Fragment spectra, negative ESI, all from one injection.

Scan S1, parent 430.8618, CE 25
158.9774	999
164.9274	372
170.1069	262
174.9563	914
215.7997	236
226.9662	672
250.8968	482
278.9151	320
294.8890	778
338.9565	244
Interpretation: Likely inorganic or metal-containing ion. Estimated probability 0.80. tR 6.0 min.

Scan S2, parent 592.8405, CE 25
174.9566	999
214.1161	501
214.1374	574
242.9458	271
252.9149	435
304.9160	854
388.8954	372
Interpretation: Likely inorganic or metal-containing ion. Estimated probability 0.80. tR 6.0 min.

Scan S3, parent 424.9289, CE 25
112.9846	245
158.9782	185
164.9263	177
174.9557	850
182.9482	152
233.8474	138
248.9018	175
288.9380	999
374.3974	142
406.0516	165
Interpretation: Likely inorganic or metal-containing ion. Estimated probability 0.80. The spectrum may be mixed. tR 5.9 min.

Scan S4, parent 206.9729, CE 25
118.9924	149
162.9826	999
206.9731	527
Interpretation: Likely inorganic or metal-containing ion. A better scan would help confirm this. Estimated probability 0.78. tR 5.8 min.

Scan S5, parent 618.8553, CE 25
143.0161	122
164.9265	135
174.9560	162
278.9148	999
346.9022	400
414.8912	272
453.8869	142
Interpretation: Likely inorganic or metal-containing ion. Estimated probability 0.80. tR 5.9 min.

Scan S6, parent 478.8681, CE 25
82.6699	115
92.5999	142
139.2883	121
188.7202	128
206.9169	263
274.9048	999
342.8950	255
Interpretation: Likely inorganic or metal-containing ion. Estimated probability 0.80. tR 5.9 min.

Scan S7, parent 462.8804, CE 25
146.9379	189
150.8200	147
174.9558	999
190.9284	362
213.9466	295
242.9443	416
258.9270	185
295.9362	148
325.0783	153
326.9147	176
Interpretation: Likely inorganic or metal-containing ion. Estimated probability 0.80. tR 5.8 min.

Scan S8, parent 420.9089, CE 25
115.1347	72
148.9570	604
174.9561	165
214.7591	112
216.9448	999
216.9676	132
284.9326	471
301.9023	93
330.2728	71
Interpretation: Likely inorganic or metal-containing ion. Estimated probability 0.80. tR 5.8 min.

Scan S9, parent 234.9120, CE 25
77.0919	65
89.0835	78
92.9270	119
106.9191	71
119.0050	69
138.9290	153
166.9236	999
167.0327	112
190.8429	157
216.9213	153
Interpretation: Likely inorganic or metal-containing ion. Estimated probability 0.80. tR 5.8 min.

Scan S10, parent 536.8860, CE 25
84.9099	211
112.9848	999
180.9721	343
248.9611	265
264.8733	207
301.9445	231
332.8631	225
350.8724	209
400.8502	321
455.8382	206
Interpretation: Likely inorganic or metal-containing ion. Estimated probability 0.80. The spectrum may be mixed. tR 6.0 min.

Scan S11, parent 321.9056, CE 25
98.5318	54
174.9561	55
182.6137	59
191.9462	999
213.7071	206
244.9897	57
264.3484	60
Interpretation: Likely inorganic or metal-containing ion. A better scan would help confirm this. Estimated probability 0.78. tR 5.9 min.

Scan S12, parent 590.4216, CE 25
112.9848	48
224.0696	120	C7H15NO5P-
365.3436	999	C24H45O2-
485.4429	49
571.8865	49
590.4239	335	precursor
Interpretation: Best ion formula, uncertain: C31H61NO7P-. This ion alone may not settle the call. Estimated probability 0.76. tR 5.9 min.

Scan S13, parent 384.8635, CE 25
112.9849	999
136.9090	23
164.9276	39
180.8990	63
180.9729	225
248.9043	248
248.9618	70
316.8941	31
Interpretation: Likely inorganic or metal-containing ion. Estimated probability 0.80. The spectrum may be mixed. tR 5.8 min.

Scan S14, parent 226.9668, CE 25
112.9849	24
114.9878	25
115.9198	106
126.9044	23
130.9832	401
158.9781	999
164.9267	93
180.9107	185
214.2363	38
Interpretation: Likely inorganic or metal-containing ion. Estimated probability 0.80. tR 5.9 min.

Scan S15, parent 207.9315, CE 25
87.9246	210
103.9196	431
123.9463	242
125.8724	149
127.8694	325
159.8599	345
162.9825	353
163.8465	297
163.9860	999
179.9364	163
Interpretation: Likely inorganic or metal-containing ion. Estimated probability 0.80. The spectrum may be mixed. tR 5.9 min.

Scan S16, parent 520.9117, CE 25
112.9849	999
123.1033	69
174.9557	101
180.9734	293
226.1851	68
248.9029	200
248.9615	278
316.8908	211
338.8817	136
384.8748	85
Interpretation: Likely inorganic or metal-containing ion. Estimated probability 0.80. tR 6.0 min.

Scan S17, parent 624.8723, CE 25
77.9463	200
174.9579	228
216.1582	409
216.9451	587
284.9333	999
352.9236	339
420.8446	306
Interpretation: Likely inorganic or metal-containing ion. Estimated probability 0.80. tR 5.8 min.

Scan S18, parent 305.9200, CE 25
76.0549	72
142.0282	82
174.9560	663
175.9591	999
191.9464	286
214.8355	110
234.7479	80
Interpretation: Likely inorganic or metal-containing ion. Estimated probability 0.80. tR 5.9 min.

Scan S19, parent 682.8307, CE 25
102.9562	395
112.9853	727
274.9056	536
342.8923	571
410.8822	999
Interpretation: Likely inorganic or metal-containing ion. Estimated probability 0.80. tR 5.8 min.

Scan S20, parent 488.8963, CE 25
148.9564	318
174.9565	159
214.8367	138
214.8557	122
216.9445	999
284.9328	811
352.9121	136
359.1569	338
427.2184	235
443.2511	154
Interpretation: Likely inorganic or metal-containing ion. Estimated probability 0.80. tR 5.9 min.

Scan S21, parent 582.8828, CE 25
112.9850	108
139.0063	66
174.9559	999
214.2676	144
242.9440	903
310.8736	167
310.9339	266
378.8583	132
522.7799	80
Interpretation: Likely inorganic or metal-containing ion. Estimated probability 0.80. tR 5.8 min.

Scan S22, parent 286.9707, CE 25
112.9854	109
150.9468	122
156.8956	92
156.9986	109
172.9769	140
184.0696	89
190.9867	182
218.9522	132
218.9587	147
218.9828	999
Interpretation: Likely inorganic or metal-containing ion. Estimated probability 0.80. tR 6.0 min.

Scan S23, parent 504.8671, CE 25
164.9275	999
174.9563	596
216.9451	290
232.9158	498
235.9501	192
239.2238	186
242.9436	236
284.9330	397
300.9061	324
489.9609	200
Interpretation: Likely inorganic or metal-containing ion. Estimated probability 0.80. tR 5.8 min.

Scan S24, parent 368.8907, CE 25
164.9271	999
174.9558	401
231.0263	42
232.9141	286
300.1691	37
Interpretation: Likely inorganic or metal-containing ion. Estimated probability 0.80. tR 5.9 min.

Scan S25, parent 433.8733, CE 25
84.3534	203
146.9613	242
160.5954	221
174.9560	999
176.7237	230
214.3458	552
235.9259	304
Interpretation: Likely inorganic or metal-containing ion. Estimated probability 0.80. tR 5.9 min.

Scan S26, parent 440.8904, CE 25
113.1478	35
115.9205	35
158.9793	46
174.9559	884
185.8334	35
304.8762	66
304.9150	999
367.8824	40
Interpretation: Likely inorganic or metal-containing ion. A better scan would help confirm this. Estimated probability 0.78. tR 5.8 min.

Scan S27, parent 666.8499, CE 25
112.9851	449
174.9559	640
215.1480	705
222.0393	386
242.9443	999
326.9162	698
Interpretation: Likely inorganic or metal-containing ion. Estimated probability 0.80. tR 5.9 min.

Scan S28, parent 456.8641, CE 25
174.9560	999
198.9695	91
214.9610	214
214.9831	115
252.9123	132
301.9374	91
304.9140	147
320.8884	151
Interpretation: Likely inorganic or metal-containing ion. Estimated probability 0.80. tR 5.9 min.

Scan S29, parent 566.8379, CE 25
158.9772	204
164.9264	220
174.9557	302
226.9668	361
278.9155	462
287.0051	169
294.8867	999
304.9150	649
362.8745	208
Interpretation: Likely inorganic or metal-containing ion. Estimated probability 0.80. tR 5.8 min.

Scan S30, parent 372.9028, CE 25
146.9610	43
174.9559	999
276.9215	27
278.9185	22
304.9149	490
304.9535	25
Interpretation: Likely inorganic or metal-containing ion. Estimated probability 0.80. tR 5.9 min.

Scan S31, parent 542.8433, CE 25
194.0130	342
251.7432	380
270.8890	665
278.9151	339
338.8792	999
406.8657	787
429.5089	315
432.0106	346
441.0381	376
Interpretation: Likely inorganic or metal-containing ion. Estimated probability 0.65. tR 5.9 min.

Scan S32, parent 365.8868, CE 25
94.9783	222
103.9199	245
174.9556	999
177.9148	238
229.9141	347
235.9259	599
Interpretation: Likely inorganic or metal-containing ion. A better scan would help confirm this. Estimated probability 0.78. tR 5.8 min.

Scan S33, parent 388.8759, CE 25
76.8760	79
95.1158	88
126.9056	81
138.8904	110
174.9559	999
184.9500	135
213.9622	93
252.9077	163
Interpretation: Likely inorganic or metal-containing ion. A better scan would help confirm this. Estimated probability 0.78. tR 5.9 min.

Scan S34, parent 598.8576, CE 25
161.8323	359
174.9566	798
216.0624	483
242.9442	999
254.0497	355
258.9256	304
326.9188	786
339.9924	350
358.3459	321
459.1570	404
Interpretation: Likely inorganic or metal-containing ion. A better scan would help confirm this. Estimated probability 0.78. tR 5.9 min.

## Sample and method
Source: Homo sapiens
Instrument: ABI Sciex 6600 TripleTOF
Sample: genotype: circLARP2 knockout; strain: PLC/PRF/5 (PLC) hepatocellular carcinoma cell line; material: Cultured cells; chromatography: HILIC; ACQUITY UPLC BEH Amide (100 x 2.1mm,1.7um)
Project: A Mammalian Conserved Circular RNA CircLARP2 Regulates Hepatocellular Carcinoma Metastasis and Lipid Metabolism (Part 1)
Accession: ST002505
